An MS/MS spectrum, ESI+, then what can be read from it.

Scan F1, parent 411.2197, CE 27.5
81.0705: 88 C6H9+,
93.0703: 85 C7H9+,
95.0863: 132 C7H11+,
105.0704: 115 C8H9+,
107.0860: 94 C8H11+,
109.1016: 88 C8H13+,
119.0856: 187 C9H11+,
121.1018: 134 C9H13+,
123.1167: 197 C9H15+,
133.1013: 404 C10H13+,
135.0805: 210 C9H11O+,
135.1166: 147 C10H15+,
147.0805: 178 C10H11O+,
147.1169: 75 C11H15+,
157.1008: 80 C12H13+,
159.1166: 95 C12H15+,
171.1167: 93 C13H15+,
173.0963: 94 C12H13O+,
175.1478: 176 C13H19+,
201.1274: 132 C14H17O+,
223.1486: 77 C17H19+ (loss of C5H16O5S),
265.1948: 316 C20H25+ (loss of C2H10O5S),
283.2053: 348 C20H27O+ (loss of C2H8O4S),
301.2162: 224 C20H29O2+ (loss of C2H6O3S),
357.1879: 245 C22H29O2S+ (loss of 3 H2O),
375.1985: 999 C22H31O3S+ (loss of 2 H2O),
393.2087: 430 C22H33O4S+ (loss of H2O),
411.2209: 330 C22H35O5S+ (precursor)
-> Best ion formula, uncertain: C22H35O5S+. (p = 0.80).

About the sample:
Species named by the depositors: Oryza sativa
Acquired on: Q Exactive
Title: Reference metabolome of Oryza sativa, several tissues, redundant spectra removed
